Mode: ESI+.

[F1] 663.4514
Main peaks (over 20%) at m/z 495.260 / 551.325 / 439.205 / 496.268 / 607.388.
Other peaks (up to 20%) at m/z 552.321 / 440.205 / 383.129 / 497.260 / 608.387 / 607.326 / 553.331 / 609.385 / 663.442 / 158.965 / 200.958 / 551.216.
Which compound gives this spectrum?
The ion is C42H64O4P+. This scan alone may not settle the call. Some main peaks are unassigned, so the spectrum may be mixed. RT = 9.9 min

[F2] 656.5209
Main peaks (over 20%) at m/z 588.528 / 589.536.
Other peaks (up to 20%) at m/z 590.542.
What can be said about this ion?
Likely inorganic or metal-containing ion. Estimated probability 0.80. RT = 9.9 min

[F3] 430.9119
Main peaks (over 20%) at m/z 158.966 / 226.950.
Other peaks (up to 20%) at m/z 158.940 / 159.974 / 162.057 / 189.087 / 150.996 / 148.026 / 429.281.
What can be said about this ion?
Likely inorganic or metal-containing ion. Estimated probability 0.80. RT = 10.2 min

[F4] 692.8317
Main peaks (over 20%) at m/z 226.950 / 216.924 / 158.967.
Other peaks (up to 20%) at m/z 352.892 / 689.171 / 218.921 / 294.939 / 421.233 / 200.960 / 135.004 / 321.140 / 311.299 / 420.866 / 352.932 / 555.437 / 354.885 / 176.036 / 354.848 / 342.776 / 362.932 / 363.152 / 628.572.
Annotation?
Likely inorganic or metal-containing ion. Estimated probability 0.80. RT = 10.3 min

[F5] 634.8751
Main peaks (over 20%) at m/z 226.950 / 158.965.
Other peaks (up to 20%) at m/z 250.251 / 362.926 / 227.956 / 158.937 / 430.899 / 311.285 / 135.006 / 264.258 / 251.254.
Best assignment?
Likely inorganic or metal-containing ion. Estimated probability 0.80. RT = 10.4 min

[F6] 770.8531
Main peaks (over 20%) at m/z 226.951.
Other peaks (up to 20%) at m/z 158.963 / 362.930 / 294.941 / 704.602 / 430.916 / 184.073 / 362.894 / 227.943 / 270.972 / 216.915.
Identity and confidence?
Probably not a sample metabolite as such: salt cluster ion, C11H7O18F6Na10+. Estimated probability 0.90. RT = 10.5 min

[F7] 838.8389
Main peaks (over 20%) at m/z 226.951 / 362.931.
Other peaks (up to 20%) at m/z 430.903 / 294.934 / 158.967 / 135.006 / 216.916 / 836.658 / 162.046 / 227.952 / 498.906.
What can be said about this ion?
Probably not a sample metabolite as such: salt cluster ion, C12H8O20F6Na11+. This scan alone may not settle the call. Estimated probability 0.88. RT = 10.5 min

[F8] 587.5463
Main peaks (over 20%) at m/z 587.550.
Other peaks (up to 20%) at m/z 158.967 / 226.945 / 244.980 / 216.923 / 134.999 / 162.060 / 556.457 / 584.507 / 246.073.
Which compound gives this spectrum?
Likely inorganic or metal-containing ion. This scan alone may not settle the call. Estimated probability 0.78. RT = 10.6 min

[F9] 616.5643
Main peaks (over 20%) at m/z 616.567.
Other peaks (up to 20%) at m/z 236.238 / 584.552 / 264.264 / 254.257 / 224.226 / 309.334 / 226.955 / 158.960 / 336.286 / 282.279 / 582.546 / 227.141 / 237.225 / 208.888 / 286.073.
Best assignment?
Tentative composition C40H74NO3+. This scan alone may not settle the call. RT = 10.6 min

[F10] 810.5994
Main peaks (over 20%) at m/z 146.983 [C4H4O4P+] / 627.532 / 751.527 [C43H76O8P+ loss of C3H9N] / 810.601 [precursor] / 605.559 / 605.529 [C35H74O5P+].
Other peaks (up to 20%) at m/z 628.531 [C40H70NO4+ loss of C6H15O4P] / 751.483 / 270.979 / 164.993 / 628.492 / 226.946 / 752.525 [C42H75NO8P+ loss of C4H10] / 200.959 / 216.920 / 184.078 [C12H10NO+] / 467.244 / 135.005 / 162.051 / 218.920 / 625.519 / 200.935.
Best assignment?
Probably PC 38:4, C46H84NO8P, as [M+H]+. Estimated probability 0.84. RT = 10.7 min

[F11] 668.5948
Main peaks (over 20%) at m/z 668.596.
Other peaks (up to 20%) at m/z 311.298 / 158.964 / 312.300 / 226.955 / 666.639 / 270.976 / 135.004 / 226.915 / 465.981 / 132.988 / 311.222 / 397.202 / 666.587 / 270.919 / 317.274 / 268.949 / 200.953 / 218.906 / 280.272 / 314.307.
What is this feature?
Tentative composition C44H78NO3+. This scan alone may not settle the call. RT = 10.7 min

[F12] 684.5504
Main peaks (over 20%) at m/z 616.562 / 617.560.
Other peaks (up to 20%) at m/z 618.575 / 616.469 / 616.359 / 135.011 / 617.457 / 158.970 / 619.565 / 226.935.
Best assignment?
Likely inorganic or metal-containing ion. Estimated probability 0.80. RT = 10.7 min

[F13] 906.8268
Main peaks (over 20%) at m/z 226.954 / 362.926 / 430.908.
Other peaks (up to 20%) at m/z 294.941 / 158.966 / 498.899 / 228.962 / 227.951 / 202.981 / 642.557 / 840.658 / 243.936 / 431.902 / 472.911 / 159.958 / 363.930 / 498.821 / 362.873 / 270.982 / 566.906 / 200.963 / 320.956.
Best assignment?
Probably not a sample metabolite as such: salt cluster ion, C13H13O26Na14+. Estimated probability 0.90. RT = 10.8 min

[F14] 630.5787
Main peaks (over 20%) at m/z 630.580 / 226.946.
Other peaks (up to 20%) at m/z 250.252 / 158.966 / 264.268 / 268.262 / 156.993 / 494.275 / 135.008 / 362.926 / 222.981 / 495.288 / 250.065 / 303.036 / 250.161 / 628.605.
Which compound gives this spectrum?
Tentative composition C39H77NNaO3+. This scan alone may not settle the call. RT = 11.1 min

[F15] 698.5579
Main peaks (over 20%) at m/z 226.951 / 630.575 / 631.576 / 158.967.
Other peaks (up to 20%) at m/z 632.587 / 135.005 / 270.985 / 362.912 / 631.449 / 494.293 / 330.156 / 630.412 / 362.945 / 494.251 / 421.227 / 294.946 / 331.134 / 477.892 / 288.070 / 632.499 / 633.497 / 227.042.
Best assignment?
Likely inorganic or metal-containing ion. Estimated probability 0.80. RT = 11.1 min

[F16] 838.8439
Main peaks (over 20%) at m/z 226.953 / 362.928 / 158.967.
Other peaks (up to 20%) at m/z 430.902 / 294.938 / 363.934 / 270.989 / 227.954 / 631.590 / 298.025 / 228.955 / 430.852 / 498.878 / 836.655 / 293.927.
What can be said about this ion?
Probably not a sample metabolite as such: salt cluster ion, C12H8O20F6Na11+. Estimated probability 0.89. RT = 11.1 min

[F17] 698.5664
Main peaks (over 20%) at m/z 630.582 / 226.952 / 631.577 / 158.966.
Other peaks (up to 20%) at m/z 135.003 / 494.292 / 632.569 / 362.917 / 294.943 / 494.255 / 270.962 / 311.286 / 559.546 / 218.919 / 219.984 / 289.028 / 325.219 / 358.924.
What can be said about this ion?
Likely inorganic or metal-containing ion. Estimated probability 0.80. RT = 11.1 min

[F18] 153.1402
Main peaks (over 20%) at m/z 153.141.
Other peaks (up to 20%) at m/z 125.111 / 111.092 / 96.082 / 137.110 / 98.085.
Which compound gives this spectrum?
Mass differences fit C2H4 to 125.111. Small ions: 96.082 C6H10N+. RT = 11.2 min

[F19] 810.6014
Main peaks (over 20%) at m/z 146.983 [C4H4O4P+] / 627.527 / 810.610 / 270.978 / 751.526 [C43H76O8P+ loss of C3H9N].
Other peaks (up to 20%) at m/z 627.475 [C36H68O6P+ loss of C10H17NO2] / 605.539 / 135.005 / 752.517 [C42H75NO8P+ loss of C4H10] / 606.559 / 226.956 / 200.951 / 467.248 / 158.966 / 184.078 [C12H10NO+] / 164.995 [C4H6O5P+] / 628.528 / 629.543 / 265.242 / 336.930 / 226.930 / 628.481.
What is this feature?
Probably PC 38:4, C46H84NO8P, as [M+H]+. Estimated probability 0.76. RT = 11.2 min

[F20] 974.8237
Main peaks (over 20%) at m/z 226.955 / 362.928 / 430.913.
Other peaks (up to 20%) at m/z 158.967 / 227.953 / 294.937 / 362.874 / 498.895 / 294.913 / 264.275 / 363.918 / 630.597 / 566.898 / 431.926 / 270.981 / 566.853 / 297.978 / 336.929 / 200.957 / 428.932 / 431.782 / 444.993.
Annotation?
Tentative composition C63H108NO6+. This scan alone may not settle the call. Some main peaks are unassigned, so the spectrum may be mixed. RT = 11.2 min

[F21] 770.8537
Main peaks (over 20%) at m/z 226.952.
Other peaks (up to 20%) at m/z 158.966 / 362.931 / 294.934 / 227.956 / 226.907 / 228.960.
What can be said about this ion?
Probably not a sample metabolite as such: salt cluster ion, C11H7O18F6Na10+. Estimated probability 0.90. RT = 11.3 min

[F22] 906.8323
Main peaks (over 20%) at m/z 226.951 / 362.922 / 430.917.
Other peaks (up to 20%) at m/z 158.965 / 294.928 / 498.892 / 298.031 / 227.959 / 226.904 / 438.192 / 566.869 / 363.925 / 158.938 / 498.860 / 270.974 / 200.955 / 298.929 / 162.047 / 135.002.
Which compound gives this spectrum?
Probably not a sample metabolite as such: salt cluster ion, C13H13O26Na14+. This scan alone may not settle the call. Estimated probability 0.88. RT = 11.3 min

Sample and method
Source given for the study: animalia
Mass spectrometer: maXis
Preparation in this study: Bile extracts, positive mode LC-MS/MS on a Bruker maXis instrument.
Sample metadata: method: positive mode LC-MS/MS, maXis; material: bile
Data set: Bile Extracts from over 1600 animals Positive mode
Tags: Bile Acids, Animals, Bile Salts
Accession: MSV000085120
